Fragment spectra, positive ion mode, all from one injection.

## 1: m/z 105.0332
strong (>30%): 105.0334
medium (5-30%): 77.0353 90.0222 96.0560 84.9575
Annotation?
Best ion formula, uncertain: C7H5O+. This scan alone may not settle the call. tR 1.2 min.

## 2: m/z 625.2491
strong (>30%): 207.0643 [C11H11O4+]
medium (5-30%): 317.0645 [C16H13O7+] 175.0404 369.1155 [C17H21O9+] 208.0711 370.1184 622.0316 351.1053 [C17H19O8+] 321.2393 [C20H33O3+]
weak (<5%): 181.1211
Annotation?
Best ion formula, uncertain: C30H41O14+. tR 3.0 min.

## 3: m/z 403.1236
strong (>30%): 177.0544 [C10H9O3+] 209.0801 [C11H13O4+] 227.0860
medium (5-30%): 401.1052 107.0481 [C7H7O+] 145.0276 [C9H5O2+] 178.0569 357.1093 153.0521 385.1122 [C17H21O10+ (loss of H2O)]
Best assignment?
Best ion formula, uncertain: C17H23O11+. Another ion of the same compound would help confirm this. tR 1.6 min.

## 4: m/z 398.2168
strong (>30%): 398.2163 [C20H32NO7+ precursor] 174.0755 [C7H12NO4+] 130.0850 [C6H12NO2+]
medium (5-30%): 177.0554 [C10H9O3+] 112.0753 [C6H10NO+] 175.0776
weak (<5%): 354.2242 [C19H32NO5+ (loss of CO2)] 151.0738 [C9H11O2+] 231.0473 145.0282 [C9H5O2+]
Which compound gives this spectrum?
Best ion formula, uncertain: C20H32NO7+. The call may need more than this one scan. tR 1.9 min.

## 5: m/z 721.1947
strong (>30%): 207.0651 [C11H11O4+]
medium (5-30%): 208.0679 175.0378 [C10H7O3+] 147.0441 [C9H7O2+]
weak (<5%): 157.0389 209.0682 179.0681
What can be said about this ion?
Best ion formula, uncertain: C33H37O18+. tR 3.6 min.

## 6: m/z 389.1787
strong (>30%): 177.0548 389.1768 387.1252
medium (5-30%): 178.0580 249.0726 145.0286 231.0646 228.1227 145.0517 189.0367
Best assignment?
No formula scored well. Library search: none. tR 1.5 min.

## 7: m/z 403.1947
strong (>30%): 223.1327 [C13H19O3+] 205.1233 [C13H17O2+] 123.1175 [C9H15+] 167.0690 [C9H11O3+]
medium (5-30%): 241.1424 [C13H21O4+] 159.1165 [C12H15+] 363.0332 143.0690 [C7H11O3+] 223.1030 149.0585 [C9H9O2+]
What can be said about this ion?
Best ion formula, uncertain: C19H31O9+. tR 1.5 min.

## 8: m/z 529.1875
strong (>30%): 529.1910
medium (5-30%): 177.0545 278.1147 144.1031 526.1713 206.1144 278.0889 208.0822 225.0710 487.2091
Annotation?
By mass alone: 144.1031 C7H14NO2+. No formula scored well. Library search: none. tR 1.7 min.

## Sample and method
Organism or sample type: Citrus sinensis
MS platform: maXis 4G
Preparation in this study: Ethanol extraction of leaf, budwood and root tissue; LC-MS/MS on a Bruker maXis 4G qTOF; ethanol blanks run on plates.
Extract: ethanol
Strain: Hamlin scion
Setting: orchard grove
Material: Leaf
Disease rating: 5
Health: Sick
Genotype: rootstock Swingle
Dataset: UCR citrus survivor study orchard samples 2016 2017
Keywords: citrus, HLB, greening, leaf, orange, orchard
